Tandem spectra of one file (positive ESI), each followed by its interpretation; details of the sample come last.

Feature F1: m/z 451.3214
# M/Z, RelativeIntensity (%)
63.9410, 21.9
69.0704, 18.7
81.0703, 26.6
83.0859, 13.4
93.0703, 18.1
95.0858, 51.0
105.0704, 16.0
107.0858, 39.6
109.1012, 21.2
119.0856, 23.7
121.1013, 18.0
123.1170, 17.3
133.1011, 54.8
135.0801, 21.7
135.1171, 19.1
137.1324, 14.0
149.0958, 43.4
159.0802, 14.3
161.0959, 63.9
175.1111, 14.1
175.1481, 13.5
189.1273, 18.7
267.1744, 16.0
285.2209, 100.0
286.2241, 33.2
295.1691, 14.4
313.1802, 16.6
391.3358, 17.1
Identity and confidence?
Fragments with one fitting formula: 137.1324 C10H17+, 119.0856 C9H11+, 109.1012 C8H13+, 107.0858 C8H11+, 105.0704 C8H9+, 95.0858 C7H11+, 93.0703 C7H9+, 83.0859 C6H11+, 81.0703 C6H9+, 69.0704 C5H9+. No formula scored well. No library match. tR 484 s.

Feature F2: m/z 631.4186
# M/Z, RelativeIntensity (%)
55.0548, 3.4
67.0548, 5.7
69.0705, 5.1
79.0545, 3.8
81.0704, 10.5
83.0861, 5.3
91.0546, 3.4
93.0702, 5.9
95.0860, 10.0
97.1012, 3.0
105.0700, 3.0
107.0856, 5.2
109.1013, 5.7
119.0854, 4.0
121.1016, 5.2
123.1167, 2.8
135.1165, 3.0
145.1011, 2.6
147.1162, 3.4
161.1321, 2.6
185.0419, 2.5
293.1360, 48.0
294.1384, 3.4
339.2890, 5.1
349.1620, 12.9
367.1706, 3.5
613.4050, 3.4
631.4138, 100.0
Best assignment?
Fragments with one fitting formula: 161.1321 C12H17+, 145.1011 C11H13+, 119.0854 C9H11+, 109.1013 C8H13+, 107.0856 C8H11+, 105.0700 C8H9+, 97.1012 C7H13+, 95.0860 C7H11+, 93.0702 C7H9+, 91.0546 C7H7+, 83.0861 C6H11+, 81.0704 C6H9+, 79.0545 C6H7+, 69.0705 C5H9+, 67.0548 C5H7+, 55.0548 C4H7+. No formula scored well. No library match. tR 484 s.

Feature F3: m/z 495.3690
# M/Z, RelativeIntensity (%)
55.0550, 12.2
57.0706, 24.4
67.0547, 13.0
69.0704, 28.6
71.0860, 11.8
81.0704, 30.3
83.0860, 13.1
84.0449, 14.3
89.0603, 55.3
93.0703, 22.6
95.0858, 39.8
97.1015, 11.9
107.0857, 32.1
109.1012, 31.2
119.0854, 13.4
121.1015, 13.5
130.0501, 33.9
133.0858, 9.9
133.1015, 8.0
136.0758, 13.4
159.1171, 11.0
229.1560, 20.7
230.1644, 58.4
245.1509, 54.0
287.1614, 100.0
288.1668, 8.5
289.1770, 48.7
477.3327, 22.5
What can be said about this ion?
Fragments with one fitting formula: 159.1171 C12H15+, 136.0758 C8H10NO+, 130.0501 C5H8NO3+, 119.0854 C9H11+, 109.1012 C8H13+, 107.0857 C8H11+, 97.1015 C7H13+, 95.0858 C7H11+, 93.0703 C7H9+, 89.0603 C4H9O2+, 84.0449 C4H6NO+, 83.0860 C6H11+, 81.0704 C6H9+, 71.0860 C5H11+, 69.0704 C5H9+, 67.0547 C5H7+, 57.0706 C4H9+. Commonly read as 89.0603 (polyethylene glycol unit), though other structures fit. No formula scored well. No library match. tR 485 s.

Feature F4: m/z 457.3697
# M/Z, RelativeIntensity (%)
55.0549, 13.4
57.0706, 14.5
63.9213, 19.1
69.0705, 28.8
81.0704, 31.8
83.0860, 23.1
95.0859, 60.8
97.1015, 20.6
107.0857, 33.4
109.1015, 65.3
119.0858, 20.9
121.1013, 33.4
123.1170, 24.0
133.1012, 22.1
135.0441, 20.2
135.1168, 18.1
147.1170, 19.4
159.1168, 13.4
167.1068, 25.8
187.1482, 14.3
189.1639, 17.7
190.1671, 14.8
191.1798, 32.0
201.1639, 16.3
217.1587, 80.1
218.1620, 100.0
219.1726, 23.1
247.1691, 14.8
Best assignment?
Fragments with one fitting formula: 159.1168 C12H15+, 119.0858 C9H11+, 109.1015 C8H13+, 107.0857 C8H11+, 97.1015 C7H13+, 95.0859 C7H11+, 83.0860 C6H11+, 81.0704 C6H9+, 69.0705 C5H9+, 55.0549 C4H7+. No formula scored well. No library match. tR 485 s.

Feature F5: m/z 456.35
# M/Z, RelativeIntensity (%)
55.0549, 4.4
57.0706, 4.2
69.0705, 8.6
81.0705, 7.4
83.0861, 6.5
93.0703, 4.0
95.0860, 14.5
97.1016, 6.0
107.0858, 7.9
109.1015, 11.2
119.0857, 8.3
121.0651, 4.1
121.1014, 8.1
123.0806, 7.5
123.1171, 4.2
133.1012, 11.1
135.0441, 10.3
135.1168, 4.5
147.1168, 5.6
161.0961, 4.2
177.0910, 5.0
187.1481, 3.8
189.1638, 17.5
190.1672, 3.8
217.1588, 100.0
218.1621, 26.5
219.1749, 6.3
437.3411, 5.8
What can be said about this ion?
Fragments with one fitting formula: 123.0806 C8H11O+, 119.0857 C9H11+, 109.1015 C8H13+, 107.0858 C8H11+, 97.1016 C7H13+, 95.0860 C7H11+, 83.0861 C6H11+, 81.0705 C6H9+, 69.0705 C5H9+. No formula scored well. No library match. tR 486 s.

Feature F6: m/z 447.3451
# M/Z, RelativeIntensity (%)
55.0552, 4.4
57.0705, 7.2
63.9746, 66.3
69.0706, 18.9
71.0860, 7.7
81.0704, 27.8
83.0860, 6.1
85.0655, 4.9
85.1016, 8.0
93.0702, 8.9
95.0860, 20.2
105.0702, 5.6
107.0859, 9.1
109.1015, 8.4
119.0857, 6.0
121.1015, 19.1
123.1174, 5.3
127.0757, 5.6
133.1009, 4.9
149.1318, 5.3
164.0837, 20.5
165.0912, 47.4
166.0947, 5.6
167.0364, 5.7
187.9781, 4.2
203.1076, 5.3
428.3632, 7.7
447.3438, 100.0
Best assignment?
Fragments with one fitting formula: 127.0757 C7H11O2+, 119.0857 C9H11+, 109.1015 C8H13+, 107.0859 C8H11+, 105.0702 C8H9+, 95.0860 C7H11+, 93.0702 C7H9+, 85.1016 C6H13+, 85.0655 C5H9O+, 83.0860 C6H11+, 81.0704 C6H9+, 71.0860 C5H11+, 69.0706 C5H9+, 57.0705 C4H9+. No formula scored well. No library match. tR 487 s.

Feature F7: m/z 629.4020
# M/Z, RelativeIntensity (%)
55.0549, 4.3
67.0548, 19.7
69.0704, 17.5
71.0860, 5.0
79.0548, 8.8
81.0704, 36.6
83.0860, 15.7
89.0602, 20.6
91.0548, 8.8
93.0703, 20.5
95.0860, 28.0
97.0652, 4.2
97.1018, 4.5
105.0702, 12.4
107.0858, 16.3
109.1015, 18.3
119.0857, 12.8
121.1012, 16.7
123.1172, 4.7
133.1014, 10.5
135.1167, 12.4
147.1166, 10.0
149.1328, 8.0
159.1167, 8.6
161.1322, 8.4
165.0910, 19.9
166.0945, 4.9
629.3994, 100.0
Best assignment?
Fragments with one fitting formula: 161.1322 C12H17+, 159.1167 C12H15+, 149.1328 C11H17+, 119.0857 C9H11+, 109.1015 C8H13+, 107.0858 C8H11+, 105.0702 C8H9+, 97.1018 C7H13+, 97.0652 C6H9O+, 95.0860 C7H11+, 93.0703 C7H9+, 91.0548 C7H7+, 89.0602 C4H9O2+, 83.0860 C6H11+, 81.0704 C6H9+, 79.0548 C6H7+, 71.0860 C5H11+, 69.0704 C5H9+, 67.0548 C5H7+, 55.0549 C4H7+. Commonly read as 91.0548 (benzyl or tropylium), 89.0602 (polyethylene glycol unit), though other structures fit. No formula scored well. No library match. tR 487 s.

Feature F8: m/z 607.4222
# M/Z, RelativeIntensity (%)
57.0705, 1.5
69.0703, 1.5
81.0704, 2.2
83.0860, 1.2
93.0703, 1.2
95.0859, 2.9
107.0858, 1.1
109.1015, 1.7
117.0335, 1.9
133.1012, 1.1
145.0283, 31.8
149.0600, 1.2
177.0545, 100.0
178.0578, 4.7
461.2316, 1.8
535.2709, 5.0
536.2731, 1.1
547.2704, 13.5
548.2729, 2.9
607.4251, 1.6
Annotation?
No formula scored well. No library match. tR 488 s.

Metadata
Source: Euphorbiaceae
Acquired on: Q-Exactive Plus
Preparation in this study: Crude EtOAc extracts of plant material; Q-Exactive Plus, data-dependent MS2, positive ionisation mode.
Run details: method: Q-Exactive Plus, ddMS2, positive mode; material: plant crude extract; extract: ethyl acetate; setting: New Caledonia
Dataset: New Caledonian Euphorbiaceae part1
MassIVE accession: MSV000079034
